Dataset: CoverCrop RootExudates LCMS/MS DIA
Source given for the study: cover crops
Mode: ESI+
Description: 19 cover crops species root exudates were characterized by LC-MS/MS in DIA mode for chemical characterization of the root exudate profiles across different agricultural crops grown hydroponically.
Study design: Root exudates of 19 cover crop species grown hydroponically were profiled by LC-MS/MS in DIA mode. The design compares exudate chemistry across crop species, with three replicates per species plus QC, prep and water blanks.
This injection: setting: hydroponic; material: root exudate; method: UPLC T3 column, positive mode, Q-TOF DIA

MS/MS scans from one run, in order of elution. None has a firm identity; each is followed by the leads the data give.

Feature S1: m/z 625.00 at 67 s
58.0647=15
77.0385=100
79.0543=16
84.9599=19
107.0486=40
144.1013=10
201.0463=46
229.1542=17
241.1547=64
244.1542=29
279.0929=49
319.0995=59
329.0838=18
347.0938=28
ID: Reads as inorganic or metal-containing ion. This scan alone may not settle the call.

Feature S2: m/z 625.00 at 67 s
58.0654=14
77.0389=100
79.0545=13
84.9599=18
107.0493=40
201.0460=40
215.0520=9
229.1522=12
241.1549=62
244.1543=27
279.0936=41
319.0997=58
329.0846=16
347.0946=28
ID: Reads as inorganic or metal-containing ion. This scan alone may not settle the call.

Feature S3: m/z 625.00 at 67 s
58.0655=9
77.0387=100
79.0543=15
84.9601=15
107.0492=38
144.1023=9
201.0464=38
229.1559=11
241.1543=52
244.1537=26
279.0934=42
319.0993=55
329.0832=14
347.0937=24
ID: Reads as inorganic or metal-containing ion. This scan alone may not settle the call.

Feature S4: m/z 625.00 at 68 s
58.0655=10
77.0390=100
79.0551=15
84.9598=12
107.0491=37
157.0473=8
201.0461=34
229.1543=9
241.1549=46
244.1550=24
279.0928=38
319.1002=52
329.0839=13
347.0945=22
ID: Reads as inorganic or metal-containing ion. This scan alone may not settle the call.

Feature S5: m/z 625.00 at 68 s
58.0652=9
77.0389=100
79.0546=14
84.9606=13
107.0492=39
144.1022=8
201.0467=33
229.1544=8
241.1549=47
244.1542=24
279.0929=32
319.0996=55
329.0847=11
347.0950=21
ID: Reads as inorganic or metal-containing ion. This scan alone may not settle the call.

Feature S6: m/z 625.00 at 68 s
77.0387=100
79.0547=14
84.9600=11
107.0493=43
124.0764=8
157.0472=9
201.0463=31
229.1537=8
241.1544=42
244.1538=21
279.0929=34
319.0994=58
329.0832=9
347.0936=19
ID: Reads as inorganic or metal-containing ion. This scan alone may not settle the call.

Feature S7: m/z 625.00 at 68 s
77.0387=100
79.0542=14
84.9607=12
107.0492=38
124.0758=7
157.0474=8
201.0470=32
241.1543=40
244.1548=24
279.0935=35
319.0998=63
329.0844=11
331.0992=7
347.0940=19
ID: Reads as inorganic or metal-containing ion. This scan alone may not settle the call.

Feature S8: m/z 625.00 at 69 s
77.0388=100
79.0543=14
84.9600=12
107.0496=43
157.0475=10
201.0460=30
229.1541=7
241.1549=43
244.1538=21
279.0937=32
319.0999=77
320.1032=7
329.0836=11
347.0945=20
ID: Reads as inorganic or metal-containing ion. This scan alone may not settle the call.

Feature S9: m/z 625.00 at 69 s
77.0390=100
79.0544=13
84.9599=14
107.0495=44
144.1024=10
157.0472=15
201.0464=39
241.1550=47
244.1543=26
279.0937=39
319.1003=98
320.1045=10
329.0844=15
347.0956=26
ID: Reads as inorganic or metal-containing ion. This scan alone may not settle the call.

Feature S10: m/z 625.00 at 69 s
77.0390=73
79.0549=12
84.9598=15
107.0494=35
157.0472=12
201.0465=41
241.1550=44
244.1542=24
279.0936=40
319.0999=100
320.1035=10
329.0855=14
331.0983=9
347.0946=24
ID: Reads as inorganic or metal-containing ion. This scan alone may not settle the call.

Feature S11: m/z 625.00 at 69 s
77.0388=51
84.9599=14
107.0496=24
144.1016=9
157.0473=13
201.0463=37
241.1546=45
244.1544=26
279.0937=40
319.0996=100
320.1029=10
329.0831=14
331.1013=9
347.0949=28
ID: Reads as inorganic or metal-containing ion. This scan alone may not settle the call.

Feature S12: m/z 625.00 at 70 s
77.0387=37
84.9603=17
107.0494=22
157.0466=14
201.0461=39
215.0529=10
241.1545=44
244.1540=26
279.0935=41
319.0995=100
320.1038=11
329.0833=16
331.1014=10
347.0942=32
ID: Reads as inorganic or metal-containing ion. This scan alone may not settle the call.

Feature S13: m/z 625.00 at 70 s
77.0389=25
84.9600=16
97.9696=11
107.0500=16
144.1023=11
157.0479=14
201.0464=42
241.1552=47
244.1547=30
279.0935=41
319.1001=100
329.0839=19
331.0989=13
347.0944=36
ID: Reads as inorganic or metal-containing ion. This scan alone may not settle the call.

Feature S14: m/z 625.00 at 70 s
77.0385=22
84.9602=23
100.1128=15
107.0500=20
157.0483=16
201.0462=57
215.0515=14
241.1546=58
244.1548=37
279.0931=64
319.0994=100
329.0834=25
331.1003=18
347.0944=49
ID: Reads as inorganic or metal-containing ion. This scan alone may not settle the call.

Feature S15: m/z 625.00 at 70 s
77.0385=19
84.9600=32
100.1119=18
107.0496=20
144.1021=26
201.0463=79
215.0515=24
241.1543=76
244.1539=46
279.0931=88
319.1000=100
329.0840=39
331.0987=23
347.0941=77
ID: Reads as inorganic or metal-containing ion. This scan alone may not settle the call.

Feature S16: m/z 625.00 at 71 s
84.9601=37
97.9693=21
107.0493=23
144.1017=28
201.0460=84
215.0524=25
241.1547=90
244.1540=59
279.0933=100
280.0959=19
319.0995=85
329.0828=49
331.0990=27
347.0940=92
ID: Reads as inorganic or metal-containing ion. This scan alone may not settle the call.

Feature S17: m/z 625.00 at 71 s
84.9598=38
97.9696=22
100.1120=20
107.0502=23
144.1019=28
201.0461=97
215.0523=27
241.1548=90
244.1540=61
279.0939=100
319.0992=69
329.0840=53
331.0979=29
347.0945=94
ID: Reads as inorganic or metal-containing ion. This scan alone may not settle the call.

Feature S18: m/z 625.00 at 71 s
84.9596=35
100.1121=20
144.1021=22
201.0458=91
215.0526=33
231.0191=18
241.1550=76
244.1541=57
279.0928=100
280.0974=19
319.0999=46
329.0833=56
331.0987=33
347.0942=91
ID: Reads as inorganic or metal-containing ion. This scan alone may not settle the call.

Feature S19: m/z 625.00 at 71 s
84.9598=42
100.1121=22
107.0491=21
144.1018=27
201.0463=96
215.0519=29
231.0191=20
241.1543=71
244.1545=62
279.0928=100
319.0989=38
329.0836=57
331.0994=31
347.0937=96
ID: Reads as inorganic or metal-containing ion. This scan alone may not settle the call.

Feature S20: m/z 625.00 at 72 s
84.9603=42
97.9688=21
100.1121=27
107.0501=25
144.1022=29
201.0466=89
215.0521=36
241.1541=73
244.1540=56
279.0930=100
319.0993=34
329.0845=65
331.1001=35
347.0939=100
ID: Reads as inorganic or metal-containing ion. This scan alone may not settle the call.

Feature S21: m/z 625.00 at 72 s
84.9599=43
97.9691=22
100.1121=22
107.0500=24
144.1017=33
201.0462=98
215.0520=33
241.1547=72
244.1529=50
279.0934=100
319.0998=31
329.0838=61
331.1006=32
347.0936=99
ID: Reads as inorganic or metal-containing ion. This scan alone may not settle the call.

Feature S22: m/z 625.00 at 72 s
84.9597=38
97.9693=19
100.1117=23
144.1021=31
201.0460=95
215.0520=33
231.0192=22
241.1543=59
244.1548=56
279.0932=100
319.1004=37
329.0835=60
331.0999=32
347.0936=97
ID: Reads as inorganic or metal-containing ion. This scan alone may not settle the call.

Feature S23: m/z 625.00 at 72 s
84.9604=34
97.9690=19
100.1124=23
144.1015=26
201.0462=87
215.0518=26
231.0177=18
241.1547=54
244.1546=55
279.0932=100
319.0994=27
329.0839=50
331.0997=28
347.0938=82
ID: Reads as inorganic or metal-containing ion. This scan alone may not settle the call.

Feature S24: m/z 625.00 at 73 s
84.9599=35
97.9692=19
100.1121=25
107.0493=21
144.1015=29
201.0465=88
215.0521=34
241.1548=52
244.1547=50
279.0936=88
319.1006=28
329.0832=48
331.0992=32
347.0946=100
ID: Reads as inorganic or metal-containing ion. This scan alone may not settle the call.

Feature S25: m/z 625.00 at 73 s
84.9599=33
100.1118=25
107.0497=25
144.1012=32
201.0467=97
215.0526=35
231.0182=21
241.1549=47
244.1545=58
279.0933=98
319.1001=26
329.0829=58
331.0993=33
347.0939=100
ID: Reads as inorganic or metal-containing ion. This scan alone may not settle the call.

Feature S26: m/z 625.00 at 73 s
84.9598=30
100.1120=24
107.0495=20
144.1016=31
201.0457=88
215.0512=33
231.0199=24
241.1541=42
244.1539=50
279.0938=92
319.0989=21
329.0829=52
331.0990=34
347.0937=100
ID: Reads as inorganic or metal-containing ion. This scan alone may not settle the call.

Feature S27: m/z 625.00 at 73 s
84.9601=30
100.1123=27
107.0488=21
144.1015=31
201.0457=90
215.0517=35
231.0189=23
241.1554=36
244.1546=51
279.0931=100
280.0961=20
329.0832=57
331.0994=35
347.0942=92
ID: Reads as inorganic or metal-containing ion. This scan alone may not settle the call.

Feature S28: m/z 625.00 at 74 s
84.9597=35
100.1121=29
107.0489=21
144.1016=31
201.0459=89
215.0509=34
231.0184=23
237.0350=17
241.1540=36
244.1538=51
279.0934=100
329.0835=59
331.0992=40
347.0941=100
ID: Reads as inorganic or metal-containing ion. This scan alone may not settle the call.

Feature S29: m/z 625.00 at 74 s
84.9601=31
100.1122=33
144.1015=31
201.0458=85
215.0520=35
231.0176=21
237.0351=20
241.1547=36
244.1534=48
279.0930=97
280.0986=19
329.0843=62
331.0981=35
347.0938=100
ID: Reads as inorganic or metal-containing ion. This scan alone may not settle the call.
